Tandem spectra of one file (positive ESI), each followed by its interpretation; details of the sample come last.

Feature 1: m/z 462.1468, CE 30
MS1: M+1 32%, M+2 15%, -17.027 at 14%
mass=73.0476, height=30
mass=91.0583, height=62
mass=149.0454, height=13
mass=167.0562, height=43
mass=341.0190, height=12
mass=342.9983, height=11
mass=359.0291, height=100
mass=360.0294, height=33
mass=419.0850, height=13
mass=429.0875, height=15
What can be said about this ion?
Likely siloxane background ion. Confidence 0.95. tR 2745 s.

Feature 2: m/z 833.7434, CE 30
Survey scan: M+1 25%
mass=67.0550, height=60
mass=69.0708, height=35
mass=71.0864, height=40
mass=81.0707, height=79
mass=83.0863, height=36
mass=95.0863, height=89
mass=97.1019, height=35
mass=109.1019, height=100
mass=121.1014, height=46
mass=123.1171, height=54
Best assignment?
Tentative composition C52H98NO6+. tR 2741 s.

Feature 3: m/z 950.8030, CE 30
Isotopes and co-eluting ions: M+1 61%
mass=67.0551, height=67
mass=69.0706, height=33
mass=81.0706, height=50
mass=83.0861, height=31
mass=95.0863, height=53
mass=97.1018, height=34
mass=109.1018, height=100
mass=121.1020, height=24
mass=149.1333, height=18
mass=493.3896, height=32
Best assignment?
No confident match or formula. tR 2739 s.

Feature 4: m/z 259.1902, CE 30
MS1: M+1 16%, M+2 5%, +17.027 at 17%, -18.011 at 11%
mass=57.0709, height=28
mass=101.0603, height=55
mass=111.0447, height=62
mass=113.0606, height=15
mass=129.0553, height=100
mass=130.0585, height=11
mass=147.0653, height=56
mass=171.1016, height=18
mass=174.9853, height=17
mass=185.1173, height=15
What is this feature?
Tentatively dibutyladipate, CCCCOC(=O)CCCCC(=O)OCCCC (C14H26O4, [M+H]+). Likely class: Fatty Acyls. Confidence 0.55. tR 2784 s.
Candidates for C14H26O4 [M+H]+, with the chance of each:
- dibutyladipate, CCCCOC(=O)CCCCC(=O)OCCCC 0.55
- Diisobutyl adipate, CC(C)COC(=O)CCCCC(=O)OCC(C)C 0.19
- not listed 0.26
Peak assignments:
- 57.0709: C4H9+
- 101.0603: C5H9O2+
- 111.0447: C6H7O2+
- 113.0606: C6H9O2+
- 129.0553: C6H9O3+
- 147.0653: C6H11O4+
- 171.1016: C9H15O3+
- 185.1173: C10H17O3+

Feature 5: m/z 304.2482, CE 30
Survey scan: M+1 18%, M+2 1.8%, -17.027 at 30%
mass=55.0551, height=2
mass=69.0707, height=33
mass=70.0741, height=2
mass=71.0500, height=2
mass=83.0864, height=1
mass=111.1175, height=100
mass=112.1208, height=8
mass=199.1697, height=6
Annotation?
[M+NH4]+ of C16H30O4, probably 2,2,4-Trimethyl-1,3-pentadienol diisobutyrate, CC(C)C(=O)OCC(C)(C)C(OC(=O)C(C)C)C(C)C. Likely class: Carboxylic acids and derivatives. Confidence 0.87. tR 2783 s.
Candidates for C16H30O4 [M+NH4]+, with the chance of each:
- 2,2,4-Trimethyl-1,3-pentadienol diisobutyrate, CC(C)C(=O)OCC(C)(C)C(OC(=O)C(C)C)C(C)C 0.87
- (3-butanoyloxy-2,2,4-trimethylpentyl) butanoate, CCCC(=O)OCC(C)(C)C(OC(=O)CCC)C(C)C 0.04
- not listed 0.09
Peak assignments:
- 69.0707: C5H9+
- 111.1175: C8H15+
- 199.1697: C12H23O2+

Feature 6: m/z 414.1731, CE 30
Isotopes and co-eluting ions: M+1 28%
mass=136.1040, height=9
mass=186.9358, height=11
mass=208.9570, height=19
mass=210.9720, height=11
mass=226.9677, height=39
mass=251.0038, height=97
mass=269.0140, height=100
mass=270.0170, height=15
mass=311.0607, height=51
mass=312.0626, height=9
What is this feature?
Probably not a sample metabolite as such: iron adduct ion, FeC16H38O6S+. Confidence 0.77. tR 2772 s.

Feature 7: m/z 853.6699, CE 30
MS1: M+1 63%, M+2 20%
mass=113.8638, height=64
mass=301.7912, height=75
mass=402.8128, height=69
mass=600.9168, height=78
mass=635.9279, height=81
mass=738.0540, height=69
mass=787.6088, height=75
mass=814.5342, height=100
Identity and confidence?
Tentative composition C52H94KO6+. Another ion of the same compound would help confirm this. Much of the strong signal is not assigned to this ion. tR 2743 s.

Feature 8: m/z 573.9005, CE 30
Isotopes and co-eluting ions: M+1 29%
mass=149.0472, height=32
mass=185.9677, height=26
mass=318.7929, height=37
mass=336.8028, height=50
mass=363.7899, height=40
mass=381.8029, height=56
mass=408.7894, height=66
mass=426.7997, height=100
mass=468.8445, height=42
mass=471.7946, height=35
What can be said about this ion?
Likely inorganic or metal-containing ion. Confidence 0.80. tR 2780 s.

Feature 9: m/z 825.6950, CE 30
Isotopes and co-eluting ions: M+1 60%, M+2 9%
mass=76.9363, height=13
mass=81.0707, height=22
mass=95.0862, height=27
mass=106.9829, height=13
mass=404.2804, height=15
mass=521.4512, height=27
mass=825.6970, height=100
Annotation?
The ion is C51H94NaO6+. Another ion of the same compound would help confirm this. tR 2749 s.

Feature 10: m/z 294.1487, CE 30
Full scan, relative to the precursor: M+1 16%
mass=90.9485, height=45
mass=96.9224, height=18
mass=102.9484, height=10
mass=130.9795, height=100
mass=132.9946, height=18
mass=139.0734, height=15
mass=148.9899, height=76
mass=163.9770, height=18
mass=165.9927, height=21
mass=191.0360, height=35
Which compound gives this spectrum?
Probably not a sample metabolite as such: iron adduct ion, FeC12H30O4+. This scan alone may not settle the call. Confidence 0.82. tR 2774 s.

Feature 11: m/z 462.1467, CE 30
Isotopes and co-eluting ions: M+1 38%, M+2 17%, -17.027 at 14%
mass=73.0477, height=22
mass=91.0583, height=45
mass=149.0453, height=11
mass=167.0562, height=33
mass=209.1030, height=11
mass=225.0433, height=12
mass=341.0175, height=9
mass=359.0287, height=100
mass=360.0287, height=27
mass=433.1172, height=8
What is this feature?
Likely siloxane background ion. Confidence 0.95. tR 2781 s.

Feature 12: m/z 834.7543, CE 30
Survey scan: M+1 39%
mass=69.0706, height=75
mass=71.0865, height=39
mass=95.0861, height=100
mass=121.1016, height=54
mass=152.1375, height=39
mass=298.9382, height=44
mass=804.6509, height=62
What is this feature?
Tentative composition C52H100NO6+. tR 2761 s.
Peak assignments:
- 69.0706: C5H9+
- 71.0865: C5H11+
- 95.0861: C7H11+
- 121.1016: C9H13+

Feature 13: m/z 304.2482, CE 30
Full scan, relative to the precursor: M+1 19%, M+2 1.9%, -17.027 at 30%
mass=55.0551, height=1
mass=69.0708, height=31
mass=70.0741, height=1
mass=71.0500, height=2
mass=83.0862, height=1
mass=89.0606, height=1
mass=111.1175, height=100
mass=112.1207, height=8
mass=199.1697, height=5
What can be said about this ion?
[M+NH4]+ of C16H30O4, probably 2,2,4-Trimethyl-1,3-pentadienol diisobutyrate, CC(C)C(=O)OCC(C)(C)C(OC(=O)C(C)C)C(C)C. Likely class: Carboxylic acids and derivatives. Confidence 0.87. tR 2746 s.
Candidates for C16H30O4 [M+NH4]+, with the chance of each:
- 2,2,4-Trimethyl-1,3-pentadienol diisobutyrate, CC(C)C(=O)OCC(C)(C)C(OC(=O)C(C)C)C(C)C 0.87
- (3-butanoyloxy-2,2,4-trimethylpentyl) butanoate, CCCC(=O)OCC(C)(C)C(OC(=O)CCC)C(C)C 0.04
- not listed 0.09
Peak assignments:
- 69.0708: C5H9+
- 111.1175: C8H15+
- 199.1697: C12H23O2+

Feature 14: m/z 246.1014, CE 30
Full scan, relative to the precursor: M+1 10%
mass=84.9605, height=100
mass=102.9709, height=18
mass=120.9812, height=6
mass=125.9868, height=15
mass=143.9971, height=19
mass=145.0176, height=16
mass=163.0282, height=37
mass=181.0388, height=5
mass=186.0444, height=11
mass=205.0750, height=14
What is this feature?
Probably not a sample metabolite as such: calcium adduct ion, CaC9H20NO4+. Confidence 0.85. tR 2765 s.

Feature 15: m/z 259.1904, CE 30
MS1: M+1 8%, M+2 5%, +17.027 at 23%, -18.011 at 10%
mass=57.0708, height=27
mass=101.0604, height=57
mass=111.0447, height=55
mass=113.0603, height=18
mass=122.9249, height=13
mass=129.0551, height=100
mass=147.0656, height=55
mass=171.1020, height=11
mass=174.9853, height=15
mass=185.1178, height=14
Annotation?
Tentatively dibutyladipate, CCCCOC(=O)CCCCC(=O)OCCCC (C14H26O4, [M+H]+). Likely class: Fatty Acyls. Confidence 0.54. tR 2742 s.
Candidates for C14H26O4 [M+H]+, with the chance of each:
- dibutyladipate, CCCCOC(=O)CCCCC(=O)OCCCC 0.54
- Diisobutyl adipate, CC(C)COC(=O)CCCCC(=O)OCC(C)C 0.19
- not listed 0.27
Peak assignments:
- 57.0708: C4H9+
- 101.0604: C5H9O2+
- 111.0447: C6H7O2+
- 113.0603: C6H9O2+
- 129.0551: C6H9O3+
- 147.0656: C6H11O4+
- 171.1020: C9H15O3+
- 185.1178: C10H17O3+

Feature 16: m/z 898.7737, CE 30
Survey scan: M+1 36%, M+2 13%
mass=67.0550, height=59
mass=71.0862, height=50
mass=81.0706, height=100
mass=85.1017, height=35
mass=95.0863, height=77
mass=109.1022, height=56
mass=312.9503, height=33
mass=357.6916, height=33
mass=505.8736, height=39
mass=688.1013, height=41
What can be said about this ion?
Unassigned. tR 2739 s.

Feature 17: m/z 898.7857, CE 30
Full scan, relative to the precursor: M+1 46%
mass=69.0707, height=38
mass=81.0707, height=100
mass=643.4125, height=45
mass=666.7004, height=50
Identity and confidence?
Tentative composition C57H104NO6+. tR 2778 s.
Peak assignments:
- 69.0707: C5H9+
- 81.0707: C6H9+

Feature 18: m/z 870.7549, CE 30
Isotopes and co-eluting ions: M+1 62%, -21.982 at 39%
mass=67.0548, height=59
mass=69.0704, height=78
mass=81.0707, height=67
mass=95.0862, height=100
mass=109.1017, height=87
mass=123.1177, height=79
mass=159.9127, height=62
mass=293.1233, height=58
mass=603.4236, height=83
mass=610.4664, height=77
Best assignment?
Tentative composition C55H100NO6+. tR 2744 s.
Peak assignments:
- 67.0548: C5H7+
- 69.0704: C5H9+
- 81.0707: C6H9+
- 95.0862: C7H11+
- 109.1017: C8H13+
- 123.1177: C9H15+

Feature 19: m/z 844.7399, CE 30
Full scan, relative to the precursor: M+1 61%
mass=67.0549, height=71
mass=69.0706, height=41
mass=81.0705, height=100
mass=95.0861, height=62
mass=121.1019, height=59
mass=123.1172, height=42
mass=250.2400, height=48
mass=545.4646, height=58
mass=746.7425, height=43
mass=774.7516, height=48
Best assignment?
Tentative composition C53H98NO6+. This scan alone may not settle the call. Confidence 0.69. tR 2746 s.
Peak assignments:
- 67.0549: C5H7+
- 69.0706: C5H9+
- 81.0705: C6H9+
- 95.0861: C7H11+
- 121.1019: C9H13+
- 123.1172: C9H15+
- 746.7425: C49H96NO3+

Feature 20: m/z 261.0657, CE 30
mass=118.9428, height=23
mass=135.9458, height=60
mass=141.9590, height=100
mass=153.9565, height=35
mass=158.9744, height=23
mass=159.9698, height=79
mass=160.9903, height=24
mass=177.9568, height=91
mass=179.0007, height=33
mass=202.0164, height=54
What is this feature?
Probably not a sample metabolite as such: iron adduct ion, FeC9H19NO4+. Confidence 0.83. tR 2735 s.

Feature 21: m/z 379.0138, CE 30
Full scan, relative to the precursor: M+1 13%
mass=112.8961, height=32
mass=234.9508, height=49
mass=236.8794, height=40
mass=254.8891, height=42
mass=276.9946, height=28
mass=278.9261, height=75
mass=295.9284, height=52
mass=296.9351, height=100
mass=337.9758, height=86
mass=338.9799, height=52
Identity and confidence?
Likely inorganic or metal-containing ion. Confidence 0.80. tR 2776 s.

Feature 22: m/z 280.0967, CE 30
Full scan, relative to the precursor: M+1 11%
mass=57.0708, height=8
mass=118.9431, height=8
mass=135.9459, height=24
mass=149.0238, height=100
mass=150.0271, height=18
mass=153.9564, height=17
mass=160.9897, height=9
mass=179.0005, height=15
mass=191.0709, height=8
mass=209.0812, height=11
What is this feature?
Ranked ion formulas (unconfirmed): C17H14NO3+, score 0.13. tR 2768 s.

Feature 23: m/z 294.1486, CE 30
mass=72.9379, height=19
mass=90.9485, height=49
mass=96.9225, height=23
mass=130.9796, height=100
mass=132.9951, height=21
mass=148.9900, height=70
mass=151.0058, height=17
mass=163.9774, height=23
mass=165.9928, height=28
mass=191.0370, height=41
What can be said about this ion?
Probably not a sample metabolite as such: iron adduct ion, FeC12H30O4+. Confidence 0.83. tR 2755 s.

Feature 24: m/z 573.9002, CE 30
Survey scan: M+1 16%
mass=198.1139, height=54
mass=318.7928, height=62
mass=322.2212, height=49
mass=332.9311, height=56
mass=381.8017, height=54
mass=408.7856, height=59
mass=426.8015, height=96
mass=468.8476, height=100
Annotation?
Likely inorganic or metal-containing ion. Confidence 0.65. tR 2763 s.

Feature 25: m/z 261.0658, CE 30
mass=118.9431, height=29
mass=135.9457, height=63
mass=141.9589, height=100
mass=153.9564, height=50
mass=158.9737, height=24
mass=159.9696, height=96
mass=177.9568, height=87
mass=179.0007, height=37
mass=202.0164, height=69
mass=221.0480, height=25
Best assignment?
Probably not a sample metabolite as such: iron adduct ion, FeC9H19NO4+. Confidence 0.83. tR 2770 s.

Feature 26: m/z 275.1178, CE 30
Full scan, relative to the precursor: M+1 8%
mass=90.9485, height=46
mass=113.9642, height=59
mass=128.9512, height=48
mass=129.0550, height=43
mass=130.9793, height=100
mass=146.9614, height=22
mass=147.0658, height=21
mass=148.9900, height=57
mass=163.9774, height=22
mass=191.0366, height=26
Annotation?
Probably not a sample metabolite as such: iron adduct ion, FeC11H25NO3+. Confidence 0.91. tR 2751 s.

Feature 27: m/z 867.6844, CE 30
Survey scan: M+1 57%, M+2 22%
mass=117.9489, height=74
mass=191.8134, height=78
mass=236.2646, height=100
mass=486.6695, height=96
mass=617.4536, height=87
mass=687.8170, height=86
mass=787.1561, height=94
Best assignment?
The ion is C53H96KO6+. Another ion of the same compound would help confirm this. Much of the strong signal is not assigned to this ion. tR 2757 s.

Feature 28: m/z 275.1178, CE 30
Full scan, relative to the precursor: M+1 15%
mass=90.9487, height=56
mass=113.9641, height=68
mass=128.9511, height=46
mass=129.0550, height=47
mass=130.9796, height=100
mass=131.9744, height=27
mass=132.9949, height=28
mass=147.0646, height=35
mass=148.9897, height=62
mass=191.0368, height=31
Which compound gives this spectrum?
Probably not a sample metabolite as such: iron adduct ion, FeC11H25NO3+. Confidence 0.91. tR 2786 s.

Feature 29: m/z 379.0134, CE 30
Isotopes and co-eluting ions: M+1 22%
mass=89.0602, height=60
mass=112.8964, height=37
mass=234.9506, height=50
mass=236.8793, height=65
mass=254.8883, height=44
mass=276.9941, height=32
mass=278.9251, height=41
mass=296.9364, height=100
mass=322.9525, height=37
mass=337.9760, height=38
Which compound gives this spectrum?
Likely inorganic or metal-containing ion. Confidence 0.65. tR 2737 s.

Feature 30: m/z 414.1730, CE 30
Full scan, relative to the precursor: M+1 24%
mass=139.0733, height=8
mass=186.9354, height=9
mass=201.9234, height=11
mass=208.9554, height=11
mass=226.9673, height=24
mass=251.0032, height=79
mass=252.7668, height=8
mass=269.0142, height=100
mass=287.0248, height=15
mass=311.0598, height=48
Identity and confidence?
Probably not a sample metabolite as such: iron adduct ion, FeC16H38O6S+. Confidence 0.77. tR 2737 s.

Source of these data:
Study organism: Reticulitermes speratus
Acquired on: Q Exactive
Sample: isolate: SQMC_MT552; sex: female; tissue: Secondary queen midgut content; organism: Reticulitermes speratus
